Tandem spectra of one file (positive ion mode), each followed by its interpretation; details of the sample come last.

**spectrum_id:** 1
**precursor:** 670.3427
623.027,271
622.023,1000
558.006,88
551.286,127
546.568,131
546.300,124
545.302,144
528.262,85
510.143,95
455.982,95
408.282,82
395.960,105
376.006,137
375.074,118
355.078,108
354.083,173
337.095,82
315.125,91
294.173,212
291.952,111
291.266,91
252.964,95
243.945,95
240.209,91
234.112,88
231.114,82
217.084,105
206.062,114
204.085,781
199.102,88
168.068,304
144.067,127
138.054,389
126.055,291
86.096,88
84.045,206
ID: By mass alone: 86.096 C5H12N+, 84.045 C4H6NO+. Commonly read as 84.045 (glutamate or glutamine fragment), though other structures fit. No formula scored well. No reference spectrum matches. Retention 157 s.

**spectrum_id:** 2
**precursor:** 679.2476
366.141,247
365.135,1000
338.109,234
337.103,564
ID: Ion formula probably C35H35N8O5S+. A better scan would help confirm this. Estimated probability 0.65. Retention 162 s.
Ranked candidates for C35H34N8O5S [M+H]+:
  0.19 [C-]#[N+]C(=Cc1cc2c(s1)-c1ccc(N(C)CCOC(=O)NCc3ccc(COc4nc(N)nc5nc[nH]c45)cc3)cc1C2(C)C)C(=O)OC
  0.08 COC(=O)C(C#N)=Cc1cc2c(s1)-c1ccc(N(C)CCOC(=O)NCc3ccc(COc4nc(N)nc5nc[nH]c45)cc3)cc1C2(C)C
  0.73 something else

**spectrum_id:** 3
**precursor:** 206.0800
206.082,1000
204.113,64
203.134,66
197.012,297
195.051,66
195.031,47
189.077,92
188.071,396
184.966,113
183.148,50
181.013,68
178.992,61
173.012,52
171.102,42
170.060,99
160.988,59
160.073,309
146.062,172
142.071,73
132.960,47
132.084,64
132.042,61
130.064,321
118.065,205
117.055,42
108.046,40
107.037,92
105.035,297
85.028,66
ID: The ion is C11H12NO3+. A better scan would help confirm this. Retention 153 s.

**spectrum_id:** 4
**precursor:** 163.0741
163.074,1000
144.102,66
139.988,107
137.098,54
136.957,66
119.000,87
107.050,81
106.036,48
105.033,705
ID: Ion formula probably C10H11O2+. A better scan would help confirm this. Estimated probability 0.68. Retention 163 s.
Annotated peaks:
  105.033 = C7H5O+ (loss of C3H6O)
  107.050 = C7H7O+ (loss of C3H4O)
  163.074 = C10H11O2+ (precursor)
Ranked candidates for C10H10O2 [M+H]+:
  0.30 Allyl benzoate, C=CCOC(=O)c1ccccc1
  0.11 Benzoylacetone, CC(=O)CC(=O)c1ccccc1
  0.59 something else

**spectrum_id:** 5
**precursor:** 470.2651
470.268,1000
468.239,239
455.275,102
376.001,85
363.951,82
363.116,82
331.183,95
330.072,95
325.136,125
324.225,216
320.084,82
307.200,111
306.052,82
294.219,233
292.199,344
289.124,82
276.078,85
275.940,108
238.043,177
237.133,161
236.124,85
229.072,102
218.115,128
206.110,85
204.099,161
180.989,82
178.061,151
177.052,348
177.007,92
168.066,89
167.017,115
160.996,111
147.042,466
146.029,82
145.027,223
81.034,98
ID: C26H36N3O5+; most likely C26H35N3O5 as [M+H]+. No structure assigned. A better scan would help confirm this. Estimated probability 0.76. Retention 163 s.
Annotated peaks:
  81.034 = C5H5O+
  168.066 = C8H10NO3+
  178.061 = C8H8N3O2+
  204.099 = C7H14N3O4+
  236.124 = C8H18N3O5+
  307.200 = C17H27N2O3+
  470.268 = C26H36N3O5+ (precursor)

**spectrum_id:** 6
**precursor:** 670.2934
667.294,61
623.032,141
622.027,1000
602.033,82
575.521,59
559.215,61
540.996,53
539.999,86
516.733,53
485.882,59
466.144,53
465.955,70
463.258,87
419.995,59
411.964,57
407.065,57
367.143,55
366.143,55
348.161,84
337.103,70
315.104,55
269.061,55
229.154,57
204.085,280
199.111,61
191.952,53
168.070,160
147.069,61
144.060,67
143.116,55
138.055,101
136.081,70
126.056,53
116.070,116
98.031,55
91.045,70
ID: By mass alone: 126.056 C6H8NO2+, 116.070 C5H10NO2+. No formula scored well. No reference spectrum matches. Retention 154 s.

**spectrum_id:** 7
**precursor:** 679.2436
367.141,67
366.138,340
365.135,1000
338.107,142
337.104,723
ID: Ion formula probably C35H35N8O5S+. A better scan would help confirm this. Estimated probability 0.64. Retention 159 s.
Ranked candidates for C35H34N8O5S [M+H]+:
  0.19 [C-]#[N+]C(=Cc1cc2c(s1)-c1ccc(N(C)CCOC(=O)NCc3ccc(COc4nc(N)nc5nc[nH]c45)cc3)cc1C2(C)C)C(=O)OC
  0.08 COC(=O)C(C#N)=Cc1cc2c(s1)-c1ccc(N(C)CCOC(=O)NCc3ccc(COc4nc(N)nc5nc[nH]c45)cc3)cc1C2(C)C
  0.73 something else

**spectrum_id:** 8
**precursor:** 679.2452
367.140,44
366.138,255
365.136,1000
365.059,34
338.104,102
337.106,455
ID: Ion formula probably C35H35N8O5S+. A better scan would help confirm this. Estimated probability 0.71. Retention 163 s.
Ranked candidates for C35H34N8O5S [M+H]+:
  0.22 [C-]#[N+]C(=Cc1cc2c(s1)-c1ccc(N(C)CCOC(=O)NCc3ccc(COc4nc(N)nc5nc[nH]c45)cc3)cc1C2(C)C)C(=O)OC
  0.09 COC(=O)C(C#N)=Cc1cc2c(s1)-c1ccc(N(C)CCOC(=O)NCc3ccc(COc4nc(N)nc5nc[nH]c45)cc3)cc1C2(C)C
  0.69 something else

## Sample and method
Species: Homo sapiens
MS platform: impact
Sample metadata: extract: ethanol-water (9:1); clinical group: healthy; method: C18 reverse phase, ESI positive, Maxis Impact HD; material: feces; time: day 6
Project: Malawi Legume Study
